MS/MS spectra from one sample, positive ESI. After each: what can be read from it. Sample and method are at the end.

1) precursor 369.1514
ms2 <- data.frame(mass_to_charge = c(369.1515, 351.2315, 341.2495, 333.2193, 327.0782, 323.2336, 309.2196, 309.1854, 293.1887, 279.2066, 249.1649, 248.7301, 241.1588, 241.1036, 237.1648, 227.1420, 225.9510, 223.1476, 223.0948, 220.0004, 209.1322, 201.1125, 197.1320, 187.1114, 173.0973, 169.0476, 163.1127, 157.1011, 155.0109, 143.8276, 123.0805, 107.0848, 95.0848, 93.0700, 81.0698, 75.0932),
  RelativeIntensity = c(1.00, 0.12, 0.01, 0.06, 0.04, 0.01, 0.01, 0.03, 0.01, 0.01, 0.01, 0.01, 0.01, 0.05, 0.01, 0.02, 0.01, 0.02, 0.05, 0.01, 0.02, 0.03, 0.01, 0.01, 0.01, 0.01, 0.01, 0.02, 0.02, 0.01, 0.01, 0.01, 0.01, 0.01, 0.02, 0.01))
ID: Best ion formula, uncertain: C16H26NaO8+. Elutes at 10.6 min.

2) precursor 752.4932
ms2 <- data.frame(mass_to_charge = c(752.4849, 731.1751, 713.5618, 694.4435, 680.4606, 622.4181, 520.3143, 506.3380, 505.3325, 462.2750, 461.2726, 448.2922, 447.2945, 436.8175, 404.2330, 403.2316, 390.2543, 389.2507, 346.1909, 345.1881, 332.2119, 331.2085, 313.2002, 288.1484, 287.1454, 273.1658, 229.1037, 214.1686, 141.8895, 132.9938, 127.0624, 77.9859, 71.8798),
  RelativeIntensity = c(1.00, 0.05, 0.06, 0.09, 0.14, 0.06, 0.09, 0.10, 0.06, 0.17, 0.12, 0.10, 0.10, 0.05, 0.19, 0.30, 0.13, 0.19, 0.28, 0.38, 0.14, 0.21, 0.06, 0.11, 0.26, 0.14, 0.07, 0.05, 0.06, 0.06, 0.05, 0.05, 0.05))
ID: Tentative formulas, best first: C38H72N3NaO8P+ 0.57. Top candidate: [M+Na]+ of C38H72N3O8P. If C38H72N3NaO8P+: assigned ions: 506.3380 C29H49NO4P+, 462.2750 C24H42NNaO4P+, 448.2922 C21H43N3O5P+, 332.2119 C22H26N3+, 229.1037 C9H18NaO5+. Elutes at 17.4 min.

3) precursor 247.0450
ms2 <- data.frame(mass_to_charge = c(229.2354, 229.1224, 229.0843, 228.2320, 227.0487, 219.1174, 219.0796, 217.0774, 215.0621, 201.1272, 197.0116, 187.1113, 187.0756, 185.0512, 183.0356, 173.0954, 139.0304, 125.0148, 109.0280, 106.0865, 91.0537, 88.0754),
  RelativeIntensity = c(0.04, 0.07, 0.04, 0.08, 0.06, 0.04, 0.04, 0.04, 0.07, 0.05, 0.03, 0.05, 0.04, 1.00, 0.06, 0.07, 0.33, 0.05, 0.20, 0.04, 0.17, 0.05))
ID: Best ion formula, uncertain: C10H15O3S2+. The call may need more than this one scan. Elutes at 10.0 min.

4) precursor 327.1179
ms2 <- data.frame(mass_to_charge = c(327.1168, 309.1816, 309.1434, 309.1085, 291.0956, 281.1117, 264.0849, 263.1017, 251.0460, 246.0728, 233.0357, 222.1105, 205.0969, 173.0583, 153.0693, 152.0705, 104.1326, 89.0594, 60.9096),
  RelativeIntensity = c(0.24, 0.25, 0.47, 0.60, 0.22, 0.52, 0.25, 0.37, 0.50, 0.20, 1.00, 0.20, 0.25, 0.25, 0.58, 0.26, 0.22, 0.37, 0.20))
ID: Best ion formula, uncertain: C14H19N2O7+. Another ion of the same compound would help confirm this. Elutes at 1.4 min.

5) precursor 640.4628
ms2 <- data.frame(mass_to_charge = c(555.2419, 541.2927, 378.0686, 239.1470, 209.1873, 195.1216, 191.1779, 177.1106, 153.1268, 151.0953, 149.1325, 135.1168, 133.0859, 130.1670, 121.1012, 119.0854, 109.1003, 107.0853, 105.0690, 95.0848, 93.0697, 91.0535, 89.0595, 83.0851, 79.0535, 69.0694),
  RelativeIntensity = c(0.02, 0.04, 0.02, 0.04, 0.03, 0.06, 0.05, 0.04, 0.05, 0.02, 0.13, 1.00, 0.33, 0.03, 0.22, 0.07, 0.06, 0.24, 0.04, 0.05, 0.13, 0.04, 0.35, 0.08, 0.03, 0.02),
  ann = c(NA, NA, NA, NA, NA, "C8H19O5+", NA, NA, "C10H17O+", NA, "C11H17+", "C10H15+", "C6H13O3+", NA, "C9H13+", "C9H11+", "C8H13+", "C8H11+", NA, "C7H11+", "C7H9+", "C7H7+", "C4H9O2+", "C6H11+", NA, NA))
ID: Best ion formula, uncertain: C32H66NO11+. The call may need more than this one scan. Estimated probability 0.79. Elutes at 16.9 min.

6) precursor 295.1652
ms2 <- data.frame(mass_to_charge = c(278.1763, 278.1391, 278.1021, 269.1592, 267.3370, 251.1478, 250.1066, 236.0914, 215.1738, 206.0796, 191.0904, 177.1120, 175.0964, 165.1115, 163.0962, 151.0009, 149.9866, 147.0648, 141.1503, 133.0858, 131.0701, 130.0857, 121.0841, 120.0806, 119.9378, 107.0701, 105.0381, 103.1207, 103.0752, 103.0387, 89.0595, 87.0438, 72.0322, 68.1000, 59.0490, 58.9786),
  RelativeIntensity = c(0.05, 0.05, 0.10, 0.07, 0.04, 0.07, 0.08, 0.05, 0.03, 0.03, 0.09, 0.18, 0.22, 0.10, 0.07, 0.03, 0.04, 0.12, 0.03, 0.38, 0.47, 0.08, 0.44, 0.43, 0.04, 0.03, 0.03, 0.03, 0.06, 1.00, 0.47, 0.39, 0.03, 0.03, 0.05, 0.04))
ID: Tentative formulas, best first: C15H23N2O4+ 0.79. Top candidate: [M+H]+ of C15H22N2O4. If C15H23N2O4+: main product ions: 278.1391 C15H20NO4+, 250.1066 C13H16NO4+, 236.0914 C12H14NO4+, 175.0964 C8H15O4+, 165.1115 C7H17O4+, 163.0962 C7H15O4+, 147.0648 C6H11O4+, 131.0701 C6H11O3+, 130.0857 C6H12NO2+, 120.0806 C8H10N+, 103.0752 C5H11O2+, 103.0387 C4H7O3+, 87.0438 C4H7O2+, 59.0490 C3H7O+. Elutes at 4.8 min.

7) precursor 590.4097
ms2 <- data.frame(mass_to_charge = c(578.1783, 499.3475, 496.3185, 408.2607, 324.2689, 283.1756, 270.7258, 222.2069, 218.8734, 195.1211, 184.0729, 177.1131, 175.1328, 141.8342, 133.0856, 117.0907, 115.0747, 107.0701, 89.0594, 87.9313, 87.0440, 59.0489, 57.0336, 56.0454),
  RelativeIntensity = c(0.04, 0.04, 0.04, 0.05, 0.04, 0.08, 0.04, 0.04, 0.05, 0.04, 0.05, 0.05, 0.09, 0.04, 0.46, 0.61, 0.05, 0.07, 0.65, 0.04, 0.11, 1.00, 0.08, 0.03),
  ann = c(NA, "C24H51O10+ (C3H9NO2 lost)", NA, NA, "C23H34N+", NA, NA, NA, NA, NA, NA, NA, "C9H19O3+", NA, "C6H13O3+", "C6H13O2+", "C6H11O2+", "C4H11O3+", "C4H9O2+", NA, "C4H7O2+", "C3H7O+", "C3H5O+", NA))
ID: C27H60NO12+; most likely C27H56O12 as [M+NH4]+. No structure assigned. Likely class: Organooxygen compounds. A better scan would help confirm this. Estimated probability 0.71. Elutes at 10.5 min.
Ranked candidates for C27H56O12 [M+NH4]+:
  8% CC(CO)OCC(C)OCC(C)OCC(C)OCC(C)OCCOCCOCCOCCOCCOCCO (in silico)
  4% CCC(C)COCCOCCOCCOCCOCCOCCOCCOCCOCCOCCOCCO
  88% none of these

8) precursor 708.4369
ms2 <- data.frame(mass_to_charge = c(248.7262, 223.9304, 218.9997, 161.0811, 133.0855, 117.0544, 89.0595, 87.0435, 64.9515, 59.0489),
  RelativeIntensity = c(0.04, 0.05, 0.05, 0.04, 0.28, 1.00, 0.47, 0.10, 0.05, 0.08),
  ann = c(NA, NA, NA, "C7H13O4+", "C6H13O3+", "C5H9O3+", "C4H9O2+", "C4H7O2+", NA, "C3H7O+"))
ID: C31H66NO16+; most likely C31H62O16 as [M+NH4]+. No structure assigned. Estimated probability 0.77. Elutes at 8.7 min.
Ranked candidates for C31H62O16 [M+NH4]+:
  7% CCOCCOCCOCCOCCOCCOCCOCCOCCOCCOCCOCCOCCOCCOCC(=O)OC (in silico)
  6% CCOC(=O)CCOCCOCCOCCOCCOCCOCCOCCOCCOCCOCCOCCOCCOCCO (in silico)
  3% OCCOCCOCCOCCOCCOCCOCCOCCOCCOCCOCCOCCOCCOCCOCC1CO1
  84% none of these

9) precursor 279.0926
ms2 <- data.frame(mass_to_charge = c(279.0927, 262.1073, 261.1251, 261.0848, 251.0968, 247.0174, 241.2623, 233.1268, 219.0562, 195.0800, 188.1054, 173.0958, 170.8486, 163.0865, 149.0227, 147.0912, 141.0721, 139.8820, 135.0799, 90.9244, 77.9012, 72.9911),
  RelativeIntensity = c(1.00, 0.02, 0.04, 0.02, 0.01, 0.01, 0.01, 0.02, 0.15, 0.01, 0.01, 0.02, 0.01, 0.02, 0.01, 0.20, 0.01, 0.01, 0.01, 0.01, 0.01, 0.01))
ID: Best ion formula, uncertain: C18H16OP+. The call may need more than this one scan. Elutes at 3.0 min.

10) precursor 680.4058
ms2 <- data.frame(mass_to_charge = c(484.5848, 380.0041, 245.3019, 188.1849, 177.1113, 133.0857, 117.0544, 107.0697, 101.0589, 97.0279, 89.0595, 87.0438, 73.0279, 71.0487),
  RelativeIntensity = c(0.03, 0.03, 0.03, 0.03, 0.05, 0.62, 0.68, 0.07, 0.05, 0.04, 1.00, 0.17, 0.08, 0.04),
  ann = c(NA, NA, NA, NA, "C8H17O4+", "C6H13O3+", "C5H9O3+", "C4H11O3+", "C5H9O2+", "C5H5O2+", "C4H9O2+", "C4H7O2+", "C3H5O2+", NA))
ID: Tentatively COC(=O)COCCOCCOCCOCCOCCOCCOCCOCCOCCOCCOCCOCCOCCO (C29H58O16, [M+NH4]+). Likely class: Carboxylic acids and derivatives. Estimated probability 0.66. Elutes at 8.1 min.
Ranked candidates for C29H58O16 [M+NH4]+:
  66% COC(=O)COCCOCCOCCOCCOCCOCCOCCOCCOCCOCCOCCOCCOCCO
  3% O=C(O)CCOCCOCCOCCOCCOCCOCCOCCOCCOCCOCCOCCOCCOCCO
  31% none of these

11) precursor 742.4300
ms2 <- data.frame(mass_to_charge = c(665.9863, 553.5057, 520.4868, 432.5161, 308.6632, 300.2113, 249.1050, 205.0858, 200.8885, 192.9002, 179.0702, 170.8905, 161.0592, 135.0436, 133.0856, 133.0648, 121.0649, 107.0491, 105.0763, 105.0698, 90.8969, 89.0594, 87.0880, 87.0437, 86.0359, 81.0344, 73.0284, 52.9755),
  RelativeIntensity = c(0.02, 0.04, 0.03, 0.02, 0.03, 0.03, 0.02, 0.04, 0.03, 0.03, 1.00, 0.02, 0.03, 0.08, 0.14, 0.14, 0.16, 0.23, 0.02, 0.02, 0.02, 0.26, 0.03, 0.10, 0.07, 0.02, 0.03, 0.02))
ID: Low-mass fragments fit 133.0856 C6H13O3+, 121.0649 C8H9O+, 107.0491 C7H7O+, 89.0594 C4H9O2+, 87.0437 C4H7O2+. Elutes at 12.1 min.

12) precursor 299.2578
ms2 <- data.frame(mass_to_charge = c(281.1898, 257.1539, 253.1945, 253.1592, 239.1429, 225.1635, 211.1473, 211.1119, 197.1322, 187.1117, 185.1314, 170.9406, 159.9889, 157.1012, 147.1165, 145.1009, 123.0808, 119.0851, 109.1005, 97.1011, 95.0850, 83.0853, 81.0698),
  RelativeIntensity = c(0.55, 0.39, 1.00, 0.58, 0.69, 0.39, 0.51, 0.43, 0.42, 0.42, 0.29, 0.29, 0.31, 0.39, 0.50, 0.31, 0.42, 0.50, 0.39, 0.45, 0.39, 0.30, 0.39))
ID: C18H35O3+; most likely C18H34O3 as [M+H]+. No structure assigned. Elutes at 17.8 min.

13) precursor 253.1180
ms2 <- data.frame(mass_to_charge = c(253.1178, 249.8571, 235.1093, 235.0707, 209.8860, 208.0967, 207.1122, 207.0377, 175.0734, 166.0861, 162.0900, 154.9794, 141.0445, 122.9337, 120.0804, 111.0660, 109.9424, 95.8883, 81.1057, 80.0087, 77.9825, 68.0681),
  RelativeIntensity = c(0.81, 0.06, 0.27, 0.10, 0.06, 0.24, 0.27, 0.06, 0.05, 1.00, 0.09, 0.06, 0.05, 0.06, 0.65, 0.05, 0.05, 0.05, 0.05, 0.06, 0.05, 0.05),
  ann = c("precursor", NA, NA, NA, NA, "C11H14NO3+ (CH3NO lost)", "C11H15N2O2+ (CH2O2 lost)", NA, NA, "C9H12NO2+ (C3H5NO2 lost)", NA, NA, "C9H5N2+", NA, "C8H10N+", NA, NA, NA, NA, NA, NA, NA))
ID: Best ion formula, uncertain: C12H17N2O4+. The call may need more than this one scan. Estimated probability 0.77. Elutes at 1.6 min.
Ranked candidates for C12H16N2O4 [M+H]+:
  43% H-Phe-Ser-OH, NC(Cc1ccccc1)C(=O)NC(CO)C(=O)O
  57% none of these

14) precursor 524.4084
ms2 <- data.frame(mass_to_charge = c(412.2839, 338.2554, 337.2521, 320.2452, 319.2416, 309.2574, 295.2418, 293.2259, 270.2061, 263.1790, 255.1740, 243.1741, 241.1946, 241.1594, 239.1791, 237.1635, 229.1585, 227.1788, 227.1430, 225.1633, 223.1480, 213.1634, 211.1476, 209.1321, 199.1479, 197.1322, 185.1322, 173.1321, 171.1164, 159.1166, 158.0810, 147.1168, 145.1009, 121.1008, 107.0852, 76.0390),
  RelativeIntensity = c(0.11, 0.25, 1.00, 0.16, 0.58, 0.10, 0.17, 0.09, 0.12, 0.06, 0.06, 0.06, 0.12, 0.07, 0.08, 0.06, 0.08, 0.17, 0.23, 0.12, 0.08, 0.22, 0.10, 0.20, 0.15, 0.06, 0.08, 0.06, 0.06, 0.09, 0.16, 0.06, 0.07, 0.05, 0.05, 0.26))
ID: Tentative formulas, best first: C34H54NO3+ 0.73. If C34H54NO3+: assigned ions: 412.2839 C26H38NO3+, 337.2521 C24H33O+, 319.2416 C24H31+, 309.2574 C23H33+, 295.2418 C22H31+, 293.2259 C22H29+, 270.2061 C15H28NO3+, 263.1790 C20H23+, 255.1740 C18H23O+, 243.1741 C17H23O+, 241.1946 C18H25+, 239.1791 C18H23+, 237.1635 C18H21+, 229.1585 C16H21O+, 227.1788 C17H23+, 227.1430 C16H19O+, 225.1633 C17H21+, 223.1480 C17H19+, 213.1634 C16H21+, 211.1476 C16H19+, 209.1321 C16H17+, 199.1479 C15H19+, 197.1322 C15H17+, 185.1322 C14H17+, 173.1321 C13H17+, 171.1164 C13H15+, 159.1166 C12H15+, 158.0810 C7H12NO3+, 147.1168 C11H15+, 145.1009 C11H13+, 121.1008 C9H13+, 107.0852 C8H11+, 76.0390 C2H6NO2+. Elutes at 19.4 min.

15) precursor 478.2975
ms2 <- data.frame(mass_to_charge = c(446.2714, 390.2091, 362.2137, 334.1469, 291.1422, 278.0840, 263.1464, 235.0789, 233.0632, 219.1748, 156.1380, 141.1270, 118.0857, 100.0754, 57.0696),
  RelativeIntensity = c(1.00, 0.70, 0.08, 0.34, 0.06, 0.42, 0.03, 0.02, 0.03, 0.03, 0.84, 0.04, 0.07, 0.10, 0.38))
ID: Neutral losses: CH4O to 446.2714. Tentative formulas, best first: C27H44NO4S+ 0.81. If C27H44NO4S+: main product ions: 446.2714 C26H40NO3S+, 390.2091 C22H32NO3S+, 362.2137 C21H32NO2S+, 334.1469 C18H24NO3S+, 278.0840 C14H16NO3S+, 156.1380 C9H18NO+, 118.0857 C5H12NO2+, 100.0754 C5H10NO+, 57.0696 C4H9+. Elutes at 21.3 min.

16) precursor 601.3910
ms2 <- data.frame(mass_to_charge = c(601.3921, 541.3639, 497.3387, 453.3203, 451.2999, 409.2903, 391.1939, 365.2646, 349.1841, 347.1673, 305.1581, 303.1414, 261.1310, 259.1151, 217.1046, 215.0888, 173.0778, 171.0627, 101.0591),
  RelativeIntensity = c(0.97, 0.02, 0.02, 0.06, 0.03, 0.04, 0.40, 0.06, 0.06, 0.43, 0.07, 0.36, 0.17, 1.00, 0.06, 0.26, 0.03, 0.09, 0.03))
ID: No annotation. Elutes at 16.9 min.

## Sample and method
Source given for the study: environmental samples
Instrument: Q Exactive
Preparation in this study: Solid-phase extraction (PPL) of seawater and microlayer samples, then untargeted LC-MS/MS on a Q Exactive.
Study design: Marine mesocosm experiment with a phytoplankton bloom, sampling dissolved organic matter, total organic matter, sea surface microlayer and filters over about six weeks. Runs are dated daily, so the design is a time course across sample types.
Setting: seaspray mesocosm
Material: sea surface microlayer
Extract: solid-phase extraction (PPL)
Project: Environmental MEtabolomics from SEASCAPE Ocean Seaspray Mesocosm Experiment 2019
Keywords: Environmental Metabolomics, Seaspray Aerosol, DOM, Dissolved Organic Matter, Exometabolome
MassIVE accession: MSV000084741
